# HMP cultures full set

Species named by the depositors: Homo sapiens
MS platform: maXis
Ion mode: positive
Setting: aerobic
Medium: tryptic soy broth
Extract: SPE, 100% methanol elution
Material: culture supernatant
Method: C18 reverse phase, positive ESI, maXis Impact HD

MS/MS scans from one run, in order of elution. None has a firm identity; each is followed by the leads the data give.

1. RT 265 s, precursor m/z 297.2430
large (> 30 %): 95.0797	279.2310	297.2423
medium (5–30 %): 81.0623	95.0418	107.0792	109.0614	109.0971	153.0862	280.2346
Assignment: A weak lead: FA 18:2;O, C18H32O3, [M+H]+. Much of the strong signal is not assigned to this ion.

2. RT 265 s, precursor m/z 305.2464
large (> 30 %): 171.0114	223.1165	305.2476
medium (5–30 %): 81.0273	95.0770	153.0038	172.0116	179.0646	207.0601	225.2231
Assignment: No confident match or formula.

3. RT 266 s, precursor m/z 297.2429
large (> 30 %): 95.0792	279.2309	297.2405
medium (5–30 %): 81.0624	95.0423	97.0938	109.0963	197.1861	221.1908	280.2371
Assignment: Composition C18H33O3+; not identified further. Much of the strong signal is not assigned to this ion.

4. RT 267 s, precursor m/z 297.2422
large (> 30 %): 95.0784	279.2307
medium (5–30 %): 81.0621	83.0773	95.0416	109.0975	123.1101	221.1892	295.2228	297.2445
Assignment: Composition C18H33O3+; not identified further. Much of the strong signal is not assigned to this ion.

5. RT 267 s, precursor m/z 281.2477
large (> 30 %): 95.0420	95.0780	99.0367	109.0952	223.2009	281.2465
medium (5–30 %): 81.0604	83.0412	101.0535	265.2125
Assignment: Tentative composition C18H33O2+. Much of the strong signal is not assigned to this ion.

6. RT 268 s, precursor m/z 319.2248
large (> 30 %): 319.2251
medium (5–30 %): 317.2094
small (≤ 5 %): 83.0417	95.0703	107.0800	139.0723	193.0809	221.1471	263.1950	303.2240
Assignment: Composition C18H32NaO3+; not identified further. Another ion of the same compound would help confirm this.

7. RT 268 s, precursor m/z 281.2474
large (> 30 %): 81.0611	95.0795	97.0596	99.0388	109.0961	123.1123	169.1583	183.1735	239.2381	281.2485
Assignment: Tentative composition C18H33O2+. Much of the strong signal is not assigned to this ion.

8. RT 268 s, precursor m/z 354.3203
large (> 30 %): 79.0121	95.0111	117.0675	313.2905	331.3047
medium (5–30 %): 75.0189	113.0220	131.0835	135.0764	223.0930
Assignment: No confident match or formula.

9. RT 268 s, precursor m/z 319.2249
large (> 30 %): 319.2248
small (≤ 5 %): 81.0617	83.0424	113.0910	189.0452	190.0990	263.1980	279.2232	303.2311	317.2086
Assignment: Composition C18H32NaO3+; not identified further. Another ion of the same compound would help confirm this.

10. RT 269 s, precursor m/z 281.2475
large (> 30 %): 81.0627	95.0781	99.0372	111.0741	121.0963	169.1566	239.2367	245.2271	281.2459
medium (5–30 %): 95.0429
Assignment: Tentative composition C18H33O2+. Much of the strong signal is not assigned to this ion.

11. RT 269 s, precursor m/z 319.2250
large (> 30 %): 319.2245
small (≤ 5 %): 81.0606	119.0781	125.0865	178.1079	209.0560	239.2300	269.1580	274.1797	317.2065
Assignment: Composition C18H32NaO3+; not identified further. Another ion of the same compound would help confirm this.

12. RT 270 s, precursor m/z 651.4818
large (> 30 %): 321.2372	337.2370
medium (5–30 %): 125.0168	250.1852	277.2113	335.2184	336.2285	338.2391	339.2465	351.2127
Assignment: Tentative composition C36H68NaO8+. (p = 0.55).
Annotated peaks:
  277.2113: C16H30NaO2+
  321.2372: C18H34NaO3+
  337.2370: C20H33O4+
  351.2127: C18H32NaO5+

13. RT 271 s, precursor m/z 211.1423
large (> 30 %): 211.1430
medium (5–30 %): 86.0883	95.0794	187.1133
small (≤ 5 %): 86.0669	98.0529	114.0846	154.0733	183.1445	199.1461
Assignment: Tentative composition C11H19N2O2+. A better scan would help confirm this.

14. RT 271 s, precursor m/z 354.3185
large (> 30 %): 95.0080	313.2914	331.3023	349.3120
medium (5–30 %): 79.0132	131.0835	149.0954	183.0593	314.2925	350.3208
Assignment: Not annotated.

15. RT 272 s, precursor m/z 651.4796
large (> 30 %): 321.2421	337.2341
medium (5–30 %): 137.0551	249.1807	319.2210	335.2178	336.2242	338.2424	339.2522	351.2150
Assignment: Tentative composition C36H68NaO8+. (p = 0.55).
Annotated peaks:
  249.1807: C14H26NaO2+
  319.2210: C18H32NaO3+
  321.2421: C20H33O3+
  335.2178: C18H32NaO4+

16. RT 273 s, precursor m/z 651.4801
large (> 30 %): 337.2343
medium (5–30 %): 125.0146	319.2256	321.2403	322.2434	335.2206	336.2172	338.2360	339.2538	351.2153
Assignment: Tentative composition C36H68NaO8+. (p = 0.55).
Annotated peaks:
  339.2538: C20H35O4+

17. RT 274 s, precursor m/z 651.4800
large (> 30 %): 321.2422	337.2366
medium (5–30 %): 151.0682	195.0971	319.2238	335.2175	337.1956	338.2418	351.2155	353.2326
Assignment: Tentative composition C36H68NaO8+. (p = 0.55).
Annotated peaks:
  195.0971: C9H16NaO3+
  321.2422: C20H33O3+
  335.2175: C18H32NaO4+
  337.2366: C20H33O4+
  353.2326: C20H33O5+

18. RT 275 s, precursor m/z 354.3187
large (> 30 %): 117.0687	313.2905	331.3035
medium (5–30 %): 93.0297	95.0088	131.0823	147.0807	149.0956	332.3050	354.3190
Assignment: No confident match or formula.

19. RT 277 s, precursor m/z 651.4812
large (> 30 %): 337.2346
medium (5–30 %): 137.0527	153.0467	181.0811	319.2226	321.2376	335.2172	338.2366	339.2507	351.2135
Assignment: Tentative composition C36H68NaO8+. (p = 0.55).
Annotated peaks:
  319.2226: C18H32NaO3+
  321.2376: C18H34NaO3+
  335.2172: C18H32NaO4+

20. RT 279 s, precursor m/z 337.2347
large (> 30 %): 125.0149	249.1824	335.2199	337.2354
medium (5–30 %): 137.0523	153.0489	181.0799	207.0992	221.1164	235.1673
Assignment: Tentative composition C20H33O4+. The call may need more than this one scan.

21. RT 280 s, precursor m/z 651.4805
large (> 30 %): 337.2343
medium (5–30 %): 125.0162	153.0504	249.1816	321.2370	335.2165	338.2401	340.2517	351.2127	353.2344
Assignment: Tentative composition C36H68NaO8+. (p = 0.55).
Annotated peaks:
  249.1816: C14H26NaO2+
  321.2370: C18H34NaO3+
  335.2165: C18H32NaO4+
  351.2127: C18H32NaO5+

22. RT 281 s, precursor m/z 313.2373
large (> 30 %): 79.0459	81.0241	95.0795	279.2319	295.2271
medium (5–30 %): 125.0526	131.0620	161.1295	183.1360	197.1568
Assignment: Ion C18H33O4+, likely [M+H]+ of C18H32O4; structure open. Much of the strong signal is not assigned to this ion.

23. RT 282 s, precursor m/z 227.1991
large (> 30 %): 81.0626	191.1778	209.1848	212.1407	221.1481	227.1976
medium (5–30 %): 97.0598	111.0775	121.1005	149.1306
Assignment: Neutral losses: 2 H2O to 191.1778.

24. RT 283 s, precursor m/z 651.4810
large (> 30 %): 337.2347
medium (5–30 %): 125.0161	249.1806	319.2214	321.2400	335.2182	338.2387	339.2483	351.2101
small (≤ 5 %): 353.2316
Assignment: Tentative composition C36H68NaO8+. (p = 0.55).
Annotated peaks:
  249.1806: C14H26NaO2+
  319.2214: C18H32NaO3+
  339.2483: C18H36NaO4+

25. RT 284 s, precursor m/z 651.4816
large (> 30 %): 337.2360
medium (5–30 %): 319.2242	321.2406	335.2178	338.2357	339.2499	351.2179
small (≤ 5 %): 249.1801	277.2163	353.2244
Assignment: Tentative composition C36H68NaO8+. (p = 0.55).
Annotated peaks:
  249.1801: C14H26NaO2+
  277.2163: C18H29O2+
  335.2178: C18H32NaO4+
  351.2179: C20H31O5+

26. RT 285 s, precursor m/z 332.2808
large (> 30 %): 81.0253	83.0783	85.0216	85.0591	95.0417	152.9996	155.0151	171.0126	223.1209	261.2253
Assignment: Tentative composition C18H38NO4+. The call may need more than this one scan. Much of the strong signal is not assigned to this ion.

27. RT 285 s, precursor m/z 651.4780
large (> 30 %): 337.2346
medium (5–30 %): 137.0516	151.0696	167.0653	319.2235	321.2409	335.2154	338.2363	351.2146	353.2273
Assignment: Tentative composition C36H68NaO8+. (p = 0.55)

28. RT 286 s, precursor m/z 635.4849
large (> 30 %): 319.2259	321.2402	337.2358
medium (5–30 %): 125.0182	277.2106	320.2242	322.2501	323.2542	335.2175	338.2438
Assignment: Formula candidates: C33H67N2O9+ 0.12.

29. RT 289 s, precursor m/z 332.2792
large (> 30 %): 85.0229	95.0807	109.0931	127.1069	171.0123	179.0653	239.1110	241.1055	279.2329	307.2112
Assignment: Tentative composition C18H38NO4+. Much of the strong signal is not assigned to this ion.

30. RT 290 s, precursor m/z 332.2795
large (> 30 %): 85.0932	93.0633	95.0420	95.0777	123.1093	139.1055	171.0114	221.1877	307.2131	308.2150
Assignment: Tentative composition C18H38NO4+. Much of the strong signal is not assigned to this ion.

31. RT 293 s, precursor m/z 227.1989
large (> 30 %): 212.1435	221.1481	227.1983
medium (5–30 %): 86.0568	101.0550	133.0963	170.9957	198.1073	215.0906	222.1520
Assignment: Unassigned.

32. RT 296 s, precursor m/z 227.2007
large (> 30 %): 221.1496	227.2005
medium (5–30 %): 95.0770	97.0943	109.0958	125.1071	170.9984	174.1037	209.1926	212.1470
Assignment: Tentative composition C14H27O2+. Much of the strong signal is not assigned to this ion.

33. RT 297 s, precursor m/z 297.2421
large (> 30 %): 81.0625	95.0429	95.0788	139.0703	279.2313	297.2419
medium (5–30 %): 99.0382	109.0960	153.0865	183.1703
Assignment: Tentative composition C18H33O3+. Much of the strong signal is not assigned to this ion.

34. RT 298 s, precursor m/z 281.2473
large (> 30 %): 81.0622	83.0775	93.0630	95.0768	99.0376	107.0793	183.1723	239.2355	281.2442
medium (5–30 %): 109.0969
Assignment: Tentative composition C18H33O2+. Much of the strong signal is not assigned to this ion.
